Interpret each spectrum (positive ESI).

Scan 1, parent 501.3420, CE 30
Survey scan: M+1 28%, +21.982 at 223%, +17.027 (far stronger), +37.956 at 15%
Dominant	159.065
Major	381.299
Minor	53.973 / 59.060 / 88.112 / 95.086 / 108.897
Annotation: [M+H]+ of C27H48O8; a weak lead is 2,3-diacetyloxypropyl 9-acetyloxyoctadecanoate, CCCCCCCCCC(CCCCCCCC(=O)OCC(COC(C)=O)OC(C)=O)OC(C)=O or something close to it. Confidence 0.52. RT 4.1 min.
Peaks:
  95.086 = C7H11+
  159.065 = C7H11O4+
  381.299 = C23H41O4+
Structure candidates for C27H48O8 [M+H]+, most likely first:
  2,3-diacetyloxypropyl 12-acetyloxyoctadecanoate, CCCCCCC(CCCCCCCCCCC(=O)OCC(COC(C)=O)OC(C)=O)OC(C)=O (0.30)
  CCCCCCCC(CCCCCCCCCC(=O)OCC(COC(C)=O)OC(C)=O)OC(C)=O (0.11)
  1,3-diacetyloxypropan-2-yl 10-acetyloxyoctadecanoate, CCCCCCCCC(CCCCCCCCC(=O)OC(COC(C)=O)COC(C)=O)OC(C)=O (0.08)
  2,3-diacetyloxypropyl 9-acetyloxyoctadecanoate, CCCCCCCCCC(CCCCCCCC(=O)OCC(COC(C)=O)OC(C)=O)OC(C)=O (0.06)
  2,3-diacetyloxypropyl 10-acetyloxyoctadecanoate, CCCCCCCCC(CCCCCCCCC(=O)OCC(COC(C)=O)OC(C)=O)OC(C)=O (0.04)
  none of these (0.41)

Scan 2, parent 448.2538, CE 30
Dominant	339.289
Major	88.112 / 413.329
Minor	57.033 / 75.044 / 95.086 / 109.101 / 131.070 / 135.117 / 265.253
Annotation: Fragments with one fitting formula: 135.117 C10H15+, 131.070 C6H11O3+, 109.101 C8H13+, 95.086 C7H11+, 88.112 C5H14N+, 75.044 C3H7O2+, 57.033 C3H5O+. The spectrum may be mixed. RT 4.1 min.

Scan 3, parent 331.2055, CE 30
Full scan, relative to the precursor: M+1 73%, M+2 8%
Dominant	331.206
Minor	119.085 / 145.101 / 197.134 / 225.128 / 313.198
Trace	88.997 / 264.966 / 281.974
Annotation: Fragments with one fitting formula: 145.101 C11H13+, 119.085 C9H11+. RT 4.1 min.

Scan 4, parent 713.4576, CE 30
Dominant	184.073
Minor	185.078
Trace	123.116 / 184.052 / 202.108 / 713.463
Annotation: Tentatively the lipid PS O-32:5 (C38H66NO9P, [M+H]+). The selected precursor is its M+1 isotope peak. Confidence 0.59. The spectrum may be mixed. RT 4.1 min.

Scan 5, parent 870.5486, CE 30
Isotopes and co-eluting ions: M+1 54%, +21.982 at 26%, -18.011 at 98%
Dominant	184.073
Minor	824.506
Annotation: Best ion formula, uncertain: C46H81NO12P+. Confidence 0.82. RT 4.1 min.
Peaks:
  184.073 = C5H15NO4P+
  824.506 = C44H75NO11P+ (C2H6O lost)
Structure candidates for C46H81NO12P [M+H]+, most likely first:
  CCCCCC(O)C=CC1C(=O)CC(O)C1CCCCCCC(=O)OCC(COP(=O)(O)OCC[N+](C)(C)C)OC(=O)CCCCCCCCc1oc(CCC)c(C)c1C (0.06)
  CCCCCC(O)C=CC1C(=O)CC(O)C1CCCCCCC(=O)OC(COC(=O)CCCCCCCCc1oc(CCC)c(C)c1C)COP(=O)(O)OCC[N+](C)(C)C (0.06)
  none of these (0.88)

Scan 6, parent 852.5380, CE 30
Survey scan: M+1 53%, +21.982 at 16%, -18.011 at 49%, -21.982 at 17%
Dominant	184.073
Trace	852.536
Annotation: Best ion formula, uncertain: C46H79NO11P+. Class: Glycerophospholipids. Confidence 0.81. RT 4.1 min.
Peaks:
  184.073 = C5H15NO4P+
  852.536 = precursor

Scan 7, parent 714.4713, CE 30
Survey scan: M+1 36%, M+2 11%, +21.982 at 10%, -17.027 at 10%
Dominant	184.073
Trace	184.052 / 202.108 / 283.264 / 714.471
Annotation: Best ion formula, uncertain: C38H69NO9P+. Class: Glycerophospholipids. This scan alone may not settle the call. Confidence 0.88. RT 4.1 min.
Peaks:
  184.073 = C5H15NO4P+
  714.471 = precursor

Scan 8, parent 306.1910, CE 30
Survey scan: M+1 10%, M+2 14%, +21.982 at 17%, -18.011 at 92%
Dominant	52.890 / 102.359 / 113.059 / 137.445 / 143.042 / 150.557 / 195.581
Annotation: Ion formula C14H28NO6+; adduct and structure open. This scan alone may not settle the call. Much of the strong signal is not assigned to this ion. RT 4.1 min.

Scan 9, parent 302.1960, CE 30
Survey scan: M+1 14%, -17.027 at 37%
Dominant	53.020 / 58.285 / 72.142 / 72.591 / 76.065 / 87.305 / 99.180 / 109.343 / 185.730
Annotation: Best ion formula, uncertain: C15H28NO5+. This scan alone may not settle the call. Much of the strong signal is not assigned to this ion. RT 4.1 min.

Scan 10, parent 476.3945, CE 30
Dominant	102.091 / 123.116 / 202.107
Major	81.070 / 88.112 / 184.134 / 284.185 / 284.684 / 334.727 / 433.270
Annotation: Ranked ion formulas (unconfirmed): C26H54NO6+ (48% of fragment height). If C26H54NO6+: fragments: 202.107 C9H16NO4+, 184.134 C10H18NO2+, 123.116 C9H15+, 81.070 C6H9+. The spectrum may be mixed. RT 4.1 min.

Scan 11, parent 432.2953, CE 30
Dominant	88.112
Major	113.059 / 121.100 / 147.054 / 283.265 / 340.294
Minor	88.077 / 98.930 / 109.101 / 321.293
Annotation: Fragments with one fitting formula: 109.101 C8H13+, 88.112 C5H14N+. The spectrum may be mixed. RT 4.1 min.

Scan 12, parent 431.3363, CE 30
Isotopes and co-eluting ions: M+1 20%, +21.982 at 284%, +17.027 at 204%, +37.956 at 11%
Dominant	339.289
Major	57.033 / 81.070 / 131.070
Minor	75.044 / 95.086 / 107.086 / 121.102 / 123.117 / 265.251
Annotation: Likely formula C24H46O6 ([M+H]+, ion C24H47O6+). Class: Glycerolipids. Confidence 0.95. RT 4.1 min.
Peaks:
  57.033 = C3H5O+
  75.044 = C3H7O2+
  81.070 = C6H9+
  95.086 = C7H11+
  107.086 = C8H11+
  121.102 = C9H13+
  123.117 = C9H15+
  131.070 = C6H11O3+
  339.289 = C21H39O3+ (C3H8O3 lost)
Structure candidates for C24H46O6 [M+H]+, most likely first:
  Diglyceryl monooleate, CCCCCCCCC=CCCCCCCCC(=O)OCC(O)COCC(O)CO (0.28)
  CCCCCCCCC=CCCCCCCCC(=O)OC(CO)COCC(O)CO (0.03)
  none of these (0.69)

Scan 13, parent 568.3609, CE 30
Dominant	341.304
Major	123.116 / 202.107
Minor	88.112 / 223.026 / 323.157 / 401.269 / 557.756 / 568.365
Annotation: Ranked ion formulas (unconfirmed): C27H55NO9P+ (90% of fragment height). If right, neutral C27H54NO9P, [M+H]+. If C27H55NO9P+: assigned ions: 401.269 C25H37O4+, 341.304 C21H41O3+, 202.107 C9H16NO4+, 123.116 C9H15+, 88.112 C5H14N+. The spectrum may be mixed. RT 4.1 min.

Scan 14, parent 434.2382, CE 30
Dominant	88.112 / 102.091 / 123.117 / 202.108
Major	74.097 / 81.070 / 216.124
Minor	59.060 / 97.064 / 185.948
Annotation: Fragments with one fitting formula: 123.117 C9H15+, 102.091 C5H12NO+, 97.064 C6H9O+, 88.112 C5H14N+, 81.070 C6H9+, 74.097 C4H12N+, 59.060 C2H7N2+. The spectrum may be mixed. RT 4.1 min.

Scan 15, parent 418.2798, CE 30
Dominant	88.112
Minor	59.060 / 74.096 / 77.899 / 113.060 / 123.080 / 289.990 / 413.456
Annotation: Ion formula C21H40NO7+; adduct and structure open. This scan alone may not settle the call. Confidence 0.90. The spectrum may be mixed. RT 4.1 min.
Peaks:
  74.096 = C4H12N+
  88.112 = C5H14N+
  113.060 = C6H9O2+
  123.080 = C8H11O+

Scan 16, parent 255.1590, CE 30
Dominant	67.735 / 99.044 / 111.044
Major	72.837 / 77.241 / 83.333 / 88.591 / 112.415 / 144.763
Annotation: Best ion formula, uncertain: C14H23O4+. Much of the strong signal is not assigned to this ion. The spectrum may be mixed. RT 4.1 min.

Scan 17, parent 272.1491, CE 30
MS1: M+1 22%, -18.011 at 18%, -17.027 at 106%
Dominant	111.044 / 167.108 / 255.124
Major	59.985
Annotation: Ion formula C13H22NO5+; adduct and structure open. This scan alone may not settle the call. RT 4.1 min.

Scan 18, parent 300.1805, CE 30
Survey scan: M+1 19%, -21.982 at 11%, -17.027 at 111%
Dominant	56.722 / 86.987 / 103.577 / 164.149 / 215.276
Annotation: Best ion formula, uncertain: C15H26NO5+. This scan alone may not settle the call. Much of the strong signal is not assigned to this ion. RT 4.1 min.

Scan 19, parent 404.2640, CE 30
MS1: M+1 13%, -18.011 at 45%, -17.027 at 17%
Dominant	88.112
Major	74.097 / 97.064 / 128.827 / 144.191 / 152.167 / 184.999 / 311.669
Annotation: Best ion formula, uncertain: C20H38NO7+. This scan alone may not settle the call. Confidence 0.87. RT 4.1 min.
Peaks:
  74.097 = C4H12N+
  88.112 = C5H14N+
  97.064 = C6H9O+

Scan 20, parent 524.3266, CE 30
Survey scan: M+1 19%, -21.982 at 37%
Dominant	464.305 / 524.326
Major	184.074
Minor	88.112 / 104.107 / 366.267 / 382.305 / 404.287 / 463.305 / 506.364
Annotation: Mass differences fit C2H4O2 to 464.305. Fragments with one fitting formula: 104.107 C5H14NO+, 88.112 C5H14N+. Often a marker: 104.107 (choline); isomers are possible. RT 4.1 min.

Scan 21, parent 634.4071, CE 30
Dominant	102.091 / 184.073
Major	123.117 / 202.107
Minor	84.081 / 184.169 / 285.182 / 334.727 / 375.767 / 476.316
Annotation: Likely formula C32H60NO9P ([M+H]+, ion C32H61NO9P+). Class: Glycerophospholipids. This scan alone may not settle the call. Confidence 0.72. The spectrum may be mixed. RT 4.1 min.
Peaks:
  84.081 = C5H10N+
  102.091 = C5H12NO+
  123.117 = C9H15+
  184.073 = C5H15NO4P+
  184.169 = C11H22NO+
  202.107 = C9H16NO4+
  285.182 = C12H30O5P+

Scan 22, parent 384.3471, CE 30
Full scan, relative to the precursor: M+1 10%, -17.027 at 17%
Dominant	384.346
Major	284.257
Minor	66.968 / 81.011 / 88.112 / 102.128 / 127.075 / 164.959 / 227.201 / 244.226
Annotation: Likely formula C23H45NO3 ([M+H]+, ion C23H46NO3+). Confidence 0.88. RT 4.1 min.
Peaks:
  88.112 = C5H14N+
  102.128 = C6H16N+
  127.075 = C7H11O2+
  227.201 = C14H27O2+
  244.226 = C14H30NO2+
  284.257 = C17H34NO2+
  384.346 = precursor

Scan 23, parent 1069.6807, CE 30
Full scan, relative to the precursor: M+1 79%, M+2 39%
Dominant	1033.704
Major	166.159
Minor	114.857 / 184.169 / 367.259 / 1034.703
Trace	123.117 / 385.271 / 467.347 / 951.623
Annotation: Mass differences fit HCl to 1033.704. Fragments with one fitting formula: 166.159 C11H20N+. RT 4.1 min.

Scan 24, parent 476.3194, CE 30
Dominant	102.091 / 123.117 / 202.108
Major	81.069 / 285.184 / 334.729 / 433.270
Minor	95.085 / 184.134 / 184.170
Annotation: Fragments with one fitting formula: 102.091 C5H12NO+, 95.085 C7H11+, 81.069 C6H9+. The spectrum may be mixed. RT 4.1 min.

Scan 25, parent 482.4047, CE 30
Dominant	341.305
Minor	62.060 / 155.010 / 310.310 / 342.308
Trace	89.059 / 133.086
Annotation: Ion formula C25H56NO7+; adduct and structure open. This scan alone may not settle the call. Much of the strong signal is not assigned to this ion. The spectrum may be mixed. RT 4.1 min.

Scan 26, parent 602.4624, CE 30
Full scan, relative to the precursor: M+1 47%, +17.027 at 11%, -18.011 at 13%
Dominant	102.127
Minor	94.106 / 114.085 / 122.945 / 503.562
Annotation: Fragments with one fitting formula: 102.127 C6H16N+. Ranked ion formulas (unconfirmed): C33H64NO8+ (46% of fragment height). RT 4.1 min.

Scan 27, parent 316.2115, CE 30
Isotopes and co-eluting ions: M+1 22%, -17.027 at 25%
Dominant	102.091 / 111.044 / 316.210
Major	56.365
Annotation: Best ion formula, uncertain: C16H30NO5+. This scan alone may not settle the call. Confidence 0.86. RT 4.1 min.
Peaks:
  102.091 = C5H12NO+
  111.044 = C6H7O2+
  316.210 = precursor

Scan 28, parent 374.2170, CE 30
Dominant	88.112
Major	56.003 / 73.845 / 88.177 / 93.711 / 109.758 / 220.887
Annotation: Best ion formula, uncertain: C18H32NO7+. This ion alone may not settle the call. Much of the strong signal is not assigned to this ion. The spectrum may be mixed. RT 4.1 min.

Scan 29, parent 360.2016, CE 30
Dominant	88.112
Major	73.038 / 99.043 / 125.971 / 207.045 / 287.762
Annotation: Best ion formula, uncertain: C17H30NO7+. This ion alone may not settle the call. Much of the strong signal is not assigned to this ion. The spectrum may be mixed. RT 4.1 min.

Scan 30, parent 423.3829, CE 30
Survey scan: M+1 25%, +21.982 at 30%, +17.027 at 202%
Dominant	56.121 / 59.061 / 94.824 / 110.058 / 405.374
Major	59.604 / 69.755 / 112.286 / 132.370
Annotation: Best ion formula, uncertain: C27H51O3+. This scan alone may not settle the call. Much of the strong signal is not assigned to this ion. RT 4.1 min.

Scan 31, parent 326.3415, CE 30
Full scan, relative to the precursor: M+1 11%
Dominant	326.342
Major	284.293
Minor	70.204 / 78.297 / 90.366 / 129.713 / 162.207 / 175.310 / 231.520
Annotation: Ion formula C21H44NO+; adduct and structure open. This scan alone may not settle the call. RT 4.1 min.

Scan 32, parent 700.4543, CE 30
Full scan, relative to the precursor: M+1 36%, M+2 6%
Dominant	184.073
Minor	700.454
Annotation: Likely the lipid PS 31:2 (C37H68NO10P, [M+H-H2O]+). This scan alone may not settle the call. Confidence 0.77. RT 4.1 min.
Peaks:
  184.073 = C5H15NO4P+
  700.454 = precursor

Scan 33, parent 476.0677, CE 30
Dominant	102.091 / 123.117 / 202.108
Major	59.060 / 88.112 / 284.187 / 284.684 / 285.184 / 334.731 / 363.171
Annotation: Fragments with one fitting formula: 123.117 C9H15+, 102.091 C5H12NO+, 88.112 C5H14N+, 59.060 C2H7N2+. The spectrum may be mixed. RT 4.1 min.

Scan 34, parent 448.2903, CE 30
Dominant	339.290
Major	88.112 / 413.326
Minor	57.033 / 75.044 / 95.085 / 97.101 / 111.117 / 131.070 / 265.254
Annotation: Fragments with one fitting formula: 131.070 C6H11O3+, 111.117 C8H15+, 97.101 C7H13+, 95.085 C7H11+, 88.112 C5H14N+, 75.044 C3H7O2+, 57.033 C3H5O+. The spectrum may be mixed. RT 4.1 min.

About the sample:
Organism or sample type: Caenorhabditis elegans
Instrument: Thermo Orbitrap ID-X Tribrid
Study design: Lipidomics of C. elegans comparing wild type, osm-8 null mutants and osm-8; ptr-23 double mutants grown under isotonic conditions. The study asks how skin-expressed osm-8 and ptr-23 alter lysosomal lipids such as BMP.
Sample metadata: medium: NGM plates with OP50, 51 mM NaCl; material: whole worms (day 1 adults); time: day 1 adult; method: positive mode lipidomics, C18; genotype: osm-8(dr170) mutant
Project: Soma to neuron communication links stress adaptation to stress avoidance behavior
